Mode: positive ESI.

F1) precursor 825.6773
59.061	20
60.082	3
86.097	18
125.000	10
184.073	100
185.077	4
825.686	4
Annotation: A weak lead: SM 43:3;O2, C48H93N2O6P, [M+H]+. Another ion of the same compound would help confirm this. Estimated probability 0.63. Retention time: 10.7 min.
Assigned peaks: 825.686 = C48H94N2O6P+ (precursor); 125.000 = C2H6O4P+; 86.097 = C5H12N+; 59.061 = C2H7N2+

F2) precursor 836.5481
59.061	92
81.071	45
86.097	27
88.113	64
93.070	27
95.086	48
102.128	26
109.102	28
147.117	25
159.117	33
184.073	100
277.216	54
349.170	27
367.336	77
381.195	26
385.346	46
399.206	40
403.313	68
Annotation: Small ions: 159.117 C12H15+, 147.117 C11H15+, 109.102 C8H13+, 102.128 C6H16N+, 95.086 C7H11+, 93.070 C7H9+, 88.113 C5H14N+, 86.097 C5H12N+, 81.071 C6H9+, 59.061 C2H7N2+. Retention time: 10.7 min.

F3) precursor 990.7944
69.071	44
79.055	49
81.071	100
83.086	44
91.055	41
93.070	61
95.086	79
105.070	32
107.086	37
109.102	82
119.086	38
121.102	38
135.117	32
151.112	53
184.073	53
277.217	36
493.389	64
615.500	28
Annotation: Small ions: 135.117 C10H15+, 121.102 C9H13+, 119.086 C9H11+, 109.102 C8H13+, 107.086 C8H11+, 105.070 C8H9+, 95.086 C7H11+, 93.070 C7H9+, 91.055 C7H7+, 83.086 C6H11+, 81.071 C6H9+, 79.055 C6H7+, 69.071 C5H9+. Retention time: 10.7 min.

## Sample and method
Organism or sample type: Homo sapiens
Sample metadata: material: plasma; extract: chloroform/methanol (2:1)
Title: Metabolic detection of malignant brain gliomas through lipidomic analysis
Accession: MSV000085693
